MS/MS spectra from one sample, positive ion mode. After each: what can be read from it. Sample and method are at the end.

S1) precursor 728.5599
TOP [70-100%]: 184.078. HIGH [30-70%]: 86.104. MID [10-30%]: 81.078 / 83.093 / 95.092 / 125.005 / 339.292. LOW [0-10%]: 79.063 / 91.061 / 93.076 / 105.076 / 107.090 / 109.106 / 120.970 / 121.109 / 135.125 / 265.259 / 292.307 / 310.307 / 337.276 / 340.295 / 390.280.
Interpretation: Ion C41H79NO7P+, likely [M+H]+ of C41H78NO7P; structure open. RT = 6.7 min.
Fragment ions: 339.292: C21H39O3+ | 337.276: C21H37O3+ | 184.078: C12H10NO+

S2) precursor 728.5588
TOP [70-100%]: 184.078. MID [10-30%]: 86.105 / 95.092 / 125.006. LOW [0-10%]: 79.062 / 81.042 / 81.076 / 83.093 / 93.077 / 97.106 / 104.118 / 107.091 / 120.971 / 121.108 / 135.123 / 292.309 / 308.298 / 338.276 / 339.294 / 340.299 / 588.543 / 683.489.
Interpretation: Best ion formula, uncertain: C41H79NO7P+. Class: Glycerophospholipids. RT = 6.7 min.
Fragment ions: 308.298: C20H38NO+ | 184.078: C12H10NO+

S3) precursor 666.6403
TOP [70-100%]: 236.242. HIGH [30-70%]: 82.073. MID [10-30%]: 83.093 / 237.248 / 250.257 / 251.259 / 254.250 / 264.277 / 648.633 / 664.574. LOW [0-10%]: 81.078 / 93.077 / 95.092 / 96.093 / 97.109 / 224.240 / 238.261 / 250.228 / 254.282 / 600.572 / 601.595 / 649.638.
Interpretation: Ion formula C42H84NO4+; adduct and structure open. Much of the strong signal is not assigned to this ion. RT = 6.8 min

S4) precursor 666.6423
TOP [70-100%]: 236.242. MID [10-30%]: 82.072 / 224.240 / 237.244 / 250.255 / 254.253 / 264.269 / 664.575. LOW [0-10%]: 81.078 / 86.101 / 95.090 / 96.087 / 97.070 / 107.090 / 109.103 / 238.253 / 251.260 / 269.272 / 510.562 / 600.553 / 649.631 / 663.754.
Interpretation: Ion formula C42H84NO4+; adduct and structure open. Much of the strong signal is not assigned to this ion. RT = 6.8 min

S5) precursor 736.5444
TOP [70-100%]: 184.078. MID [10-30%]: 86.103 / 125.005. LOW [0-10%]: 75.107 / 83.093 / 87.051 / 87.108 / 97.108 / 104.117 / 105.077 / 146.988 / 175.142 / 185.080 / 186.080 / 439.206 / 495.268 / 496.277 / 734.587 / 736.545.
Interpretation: Best ion formula, uncertain: C39H79NO9P+. This scan alone may not settle the call. Much of the strong signal is not assigned to this ion. RT = 7.0 min

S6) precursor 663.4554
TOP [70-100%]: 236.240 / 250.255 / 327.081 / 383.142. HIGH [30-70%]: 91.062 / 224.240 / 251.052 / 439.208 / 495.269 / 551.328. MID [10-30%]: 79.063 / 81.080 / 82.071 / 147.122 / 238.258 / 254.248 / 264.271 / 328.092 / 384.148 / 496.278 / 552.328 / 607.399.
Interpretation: Ion formula C42H64O4P+; adduct and structure open. RT = 7.0 min

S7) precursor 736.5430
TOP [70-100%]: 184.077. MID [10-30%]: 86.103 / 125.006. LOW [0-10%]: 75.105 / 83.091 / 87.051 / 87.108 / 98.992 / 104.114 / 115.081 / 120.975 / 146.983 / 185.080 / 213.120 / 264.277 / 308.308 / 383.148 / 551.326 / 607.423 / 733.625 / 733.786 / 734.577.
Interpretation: Best ion formula, uncertain: C39H79NO9P+. This scan alone may not settle the call. RT = 7.1 min.
Fragment ions: 184.077: C12H10NO+

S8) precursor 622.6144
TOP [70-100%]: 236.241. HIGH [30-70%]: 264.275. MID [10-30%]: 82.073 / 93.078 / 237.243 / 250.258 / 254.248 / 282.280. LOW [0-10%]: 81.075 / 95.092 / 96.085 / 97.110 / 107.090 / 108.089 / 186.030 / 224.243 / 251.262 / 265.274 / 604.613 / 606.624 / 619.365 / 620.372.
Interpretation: Best ion formula, uncertain: C40H80NO3+. Much of the strong signal is not assigned to this ion. RT = 7.2 min

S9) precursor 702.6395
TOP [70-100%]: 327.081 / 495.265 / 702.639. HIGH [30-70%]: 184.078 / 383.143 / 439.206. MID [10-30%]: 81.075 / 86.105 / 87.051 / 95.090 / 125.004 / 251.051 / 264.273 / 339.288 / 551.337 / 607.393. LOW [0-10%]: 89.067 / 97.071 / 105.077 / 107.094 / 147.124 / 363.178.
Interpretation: Unknown. RT = 7.2 min

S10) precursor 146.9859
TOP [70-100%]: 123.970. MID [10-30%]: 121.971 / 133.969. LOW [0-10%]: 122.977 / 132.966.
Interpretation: Likely inorganic or metal-containing ion. RT = 7.3 min

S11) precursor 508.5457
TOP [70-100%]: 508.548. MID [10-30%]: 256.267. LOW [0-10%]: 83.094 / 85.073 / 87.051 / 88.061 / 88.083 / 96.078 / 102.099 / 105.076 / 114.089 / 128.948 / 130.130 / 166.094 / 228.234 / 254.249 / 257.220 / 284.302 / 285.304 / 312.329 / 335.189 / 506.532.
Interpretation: Best ion formula, uncertain: C34H70NO+. RT = 7.3 min

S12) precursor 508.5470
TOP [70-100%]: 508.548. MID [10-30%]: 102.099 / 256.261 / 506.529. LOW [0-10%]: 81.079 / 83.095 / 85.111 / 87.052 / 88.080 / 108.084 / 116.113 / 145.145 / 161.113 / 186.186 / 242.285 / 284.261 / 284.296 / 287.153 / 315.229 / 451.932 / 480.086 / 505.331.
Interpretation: Best ion formula, uncertain: C34H70NO+. This scan alone may not settle the call. RT = 7.3 min

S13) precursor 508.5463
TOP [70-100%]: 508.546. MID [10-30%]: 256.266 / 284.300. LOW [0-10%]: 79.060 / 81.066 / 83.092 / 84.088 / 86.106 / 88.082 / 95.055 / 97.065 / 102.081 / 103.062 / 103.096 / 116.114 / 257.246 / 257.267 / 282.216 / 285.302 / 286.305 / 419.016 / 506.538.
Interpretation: Best ion formula, uncertain: C34H70NO+. RT = 7.4 min

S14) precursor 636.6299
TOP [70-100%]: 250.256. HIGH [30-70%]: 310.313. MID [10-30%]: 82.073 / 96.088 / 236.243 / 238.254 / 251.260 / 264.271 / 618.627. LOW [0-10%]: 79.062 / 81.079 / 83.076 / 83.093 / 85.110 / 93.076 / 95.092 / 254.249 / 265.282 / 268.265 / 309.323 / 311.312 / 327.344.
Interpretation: Probably Cer 41:1;O2, C41H81NO3, as [M+H]+. This scan alone may not settle the call. RT = 7.4 min.
Fragment ions: 618.627: C41H80NO2+ loss of H2O | 310.313: C20H40NO+ | 268.265: C17H34NO+ | 264.271: C18H34N+ | 254.249: C16H32NO+ | 250.256: C17H32N+ | 238.254: C16H32N+

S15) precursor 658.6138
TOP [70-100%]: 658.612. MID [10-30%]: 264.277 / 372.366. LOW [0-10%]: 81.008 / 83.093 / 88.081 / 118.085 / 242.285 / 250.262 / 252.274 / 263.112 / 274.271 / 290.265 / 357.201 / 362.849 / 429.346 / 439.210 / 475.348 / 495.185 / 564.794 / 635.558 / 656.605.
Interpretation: Best ion formula, uncertain: C43H80NO3+. This scan alone may not settle the call. RT = 7.4 min

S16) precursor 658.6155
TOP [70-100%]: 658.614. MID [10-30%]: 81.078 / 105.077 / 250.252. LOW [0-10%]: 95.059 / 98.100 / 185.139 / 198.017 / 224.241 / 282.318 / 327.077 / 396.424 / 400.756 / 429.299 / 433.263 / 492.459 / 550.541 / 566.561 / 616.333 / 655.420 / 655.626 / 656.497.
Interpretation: Best ion formula, uncertain: C43H80NO3+. This scan alone may not settle the call. RT = 7.4 min

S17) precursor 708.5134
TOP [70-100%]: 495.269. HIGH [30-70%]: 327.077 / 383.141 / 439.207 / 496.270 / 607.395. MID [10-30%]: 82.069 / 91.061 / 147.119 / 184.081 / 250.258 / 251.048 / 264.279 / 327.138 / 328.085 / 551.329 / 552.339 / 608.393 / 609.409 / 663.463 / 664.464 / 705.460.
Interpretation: Precursor loses C2H7N to 663.463. RT = 7.5 min

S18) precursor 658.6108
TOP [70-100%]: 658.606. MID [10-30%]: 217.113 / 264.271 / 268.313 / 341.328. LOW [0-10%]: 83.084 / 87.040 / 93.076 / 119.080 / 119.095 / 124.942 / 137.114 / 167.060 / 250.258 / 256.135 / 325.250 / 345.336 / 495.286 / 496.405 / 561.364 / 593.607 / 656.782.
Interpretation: Ranked ion formulas (unconfirmed): C43H80NO3+ 0.39. RT = 7.5 min

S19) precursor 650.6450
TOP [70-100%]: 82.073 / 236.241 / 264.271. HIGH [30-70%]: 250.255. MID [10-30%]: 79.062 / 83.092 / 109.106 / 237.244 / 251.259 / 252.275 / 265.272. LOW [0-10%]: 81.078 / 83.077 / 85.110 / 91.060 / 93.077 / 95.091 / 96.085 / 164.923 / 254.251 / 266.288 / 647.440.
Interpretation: Ion formula C42H84NO3+; adduct and structure open. This scan alone may not settle the call. Much of the strong signal is not assigned to this ion. RT = 7.6 min

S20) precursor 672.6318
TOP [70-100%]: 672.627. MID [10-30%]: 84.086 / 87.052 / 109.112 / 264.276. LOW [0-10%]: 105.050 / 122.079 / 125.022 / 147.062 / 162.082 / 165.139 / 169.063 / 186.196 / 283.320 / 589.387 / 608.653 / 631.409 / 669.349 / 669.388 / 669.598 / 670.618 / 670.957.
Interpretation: Best ion formula, uncertain: C42H83NNaO3+. Another ion of the same compound would help confirm this. RT = 7.7 min

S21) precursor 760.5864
TOP [70-100%]: 184.078. MID [10-30%]: 86.103 / 125.006. LOW [0-10%]: 81.078 / 87.051 / 101.074 / 104.113 / 146.988 / 185.081 / 760.583.
Interpretation: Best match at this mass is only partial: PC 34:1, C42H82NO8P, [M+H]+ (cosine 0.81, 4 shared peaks). RT = 7.7 min

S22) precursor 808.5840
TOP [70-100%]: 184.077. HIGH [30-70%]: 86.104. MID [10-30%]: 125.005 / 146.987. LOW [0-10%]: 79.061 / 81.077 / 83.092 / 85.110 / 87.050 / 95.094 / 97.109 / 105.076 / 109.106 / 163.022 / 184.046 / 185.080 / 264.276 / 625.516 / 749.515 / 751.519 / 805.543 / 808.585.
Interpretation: Probably PC 38:5, C46H82NO8P, as [M+H]+. RT = 7.8 min.
Fragment ions: 808.585: C46H83NO8P+ precursor | 749.515: C43H74O8P+ loss of C3H9N | 184.077: C12H10NO+

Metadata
Organism or sample type: Mus musculus
Acquired on: impact
Material: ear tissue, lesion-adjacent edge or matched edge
Extract: organic (dichloromethane:methanol 3:1)
Time: 8 weeks post-infection
Treatment: Leishmania major infection
Data set: Leishmania major ear infection Apr 2017
Repository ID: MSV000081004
